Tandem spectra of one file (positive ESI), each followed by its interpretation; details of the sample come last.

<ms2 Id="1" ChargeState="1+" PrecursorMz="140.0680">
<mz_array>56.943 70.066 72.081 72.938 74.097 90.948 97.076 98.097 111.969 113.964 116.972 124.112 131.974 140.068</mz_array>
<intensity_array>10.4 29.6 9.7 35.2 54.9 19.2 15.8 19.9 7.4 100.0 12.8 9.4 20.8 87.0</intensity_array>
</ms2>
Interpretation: Ion formula probably C5H11NNaO2+. This spectrum alone may not be enough to confirm it. Much of the strong signal is not assigned to this ion. RT = 235 s

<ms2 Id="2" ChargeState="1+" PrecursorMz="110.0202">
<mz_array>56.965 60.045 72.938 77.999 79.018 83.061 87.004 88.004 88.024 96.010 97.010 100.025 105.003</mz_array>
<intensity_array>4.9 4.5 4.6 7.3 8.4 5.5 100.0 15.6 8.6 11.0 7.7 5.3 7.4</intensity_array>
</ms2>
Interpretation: Reads as magnesium adduct ion (MgC2H4N3O+). RT = 232 s

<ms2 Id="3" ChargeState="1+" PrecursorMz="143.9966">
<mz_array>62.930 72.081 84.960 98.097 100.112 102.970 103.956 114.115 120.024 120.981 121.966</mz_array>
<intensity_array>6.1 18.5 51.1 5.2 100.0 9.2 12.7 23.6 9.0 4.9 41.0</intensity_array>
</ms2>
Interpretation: Unknown. RT = 239 s

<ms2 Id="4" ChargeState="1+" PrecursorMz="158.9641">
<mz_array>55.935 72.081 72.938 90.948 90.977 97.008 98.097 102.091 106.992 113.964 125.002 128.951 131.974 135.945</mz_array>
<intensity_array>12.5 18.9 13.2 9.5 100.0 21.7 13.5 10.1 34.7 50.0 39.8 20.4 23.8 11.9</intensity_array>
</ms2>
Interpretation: Likely inorganic or metal-containing ion. A better scan would help confirm this. RT = 241 s

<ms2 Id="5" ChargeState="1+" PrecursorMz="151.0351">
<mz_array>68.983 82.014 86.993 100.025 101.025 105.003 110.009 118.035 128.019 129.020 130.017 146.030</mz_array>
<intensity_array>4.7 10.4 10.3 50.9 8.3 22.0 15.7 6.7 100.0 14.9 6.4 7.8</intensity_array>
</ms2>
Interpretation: Reads as magnesium adduct ion (MgC5H7N2O2+). RT = 233 s

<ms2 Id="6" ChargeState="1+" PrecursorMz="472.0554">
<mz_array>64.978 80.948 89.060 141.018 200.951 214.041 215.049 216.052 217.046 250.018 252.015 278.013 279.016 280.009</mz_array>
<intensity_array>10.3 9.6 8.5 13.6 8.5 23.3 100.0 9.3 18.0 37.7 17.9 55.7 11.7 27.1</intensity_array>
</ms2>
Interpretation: Fragments: 278.013 C14H10Cl2NO+, 250.018 C13H10Cl2N+. Tentatively diclofenac beta-glucosiduronic acid, O=C(Cc1ccccc1Nc1c(Cl)cccc1Cl)OC1OC(C(=O)O)C(O)C(O)C1O or a related isomer (C20H19Cl2NO8, [M+H]+). Likely class: Organooxygen compounds. RT = 232 s.
Structure candidates for C20H19Cl2NO8 [M+H]+, most likely first: 70% diclofenac beta-glucosiduronic acid, O=C(Cc1ccccc1Nc1c(Cl)cccc1Cl)OC1OC(C(=O)O)C(O)C(O)C1O; 30% not listed

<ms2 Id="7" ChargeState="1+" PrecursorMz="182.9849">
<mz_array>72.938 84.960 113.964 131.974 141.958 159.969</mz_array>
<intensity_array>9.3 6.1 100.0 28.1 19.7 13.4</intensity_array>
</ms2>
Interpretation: Likely inorganic or metal-containing ion. RT = 234 s

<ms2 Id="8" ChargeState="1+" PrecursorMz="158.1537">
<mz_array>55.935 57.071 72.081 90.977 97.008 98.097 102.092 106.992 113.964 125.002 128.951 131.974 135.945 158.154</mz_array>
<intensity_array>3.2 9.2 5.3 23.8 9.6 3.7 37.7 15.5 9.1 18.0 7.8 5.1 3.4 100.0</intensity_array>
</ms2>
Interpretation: Precursor loses C4H8 to 102.092. Fragment formulas: 102.092 C5H12NO+, 72.081 C4H10N+, 57.071 C4H9+. Ion formula C9H20NO+; adduct and structure open. RT = 243 s

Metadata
Organism or sample type: Homo sapiens
Acquired on: Q Exactive
Study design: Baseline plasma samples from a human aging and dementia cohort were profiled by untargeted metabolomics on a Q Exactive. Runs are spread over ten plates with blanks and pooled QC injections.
Material: blood plasma
Title: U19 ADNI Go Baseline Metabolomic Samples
Keywords: plasma
Repository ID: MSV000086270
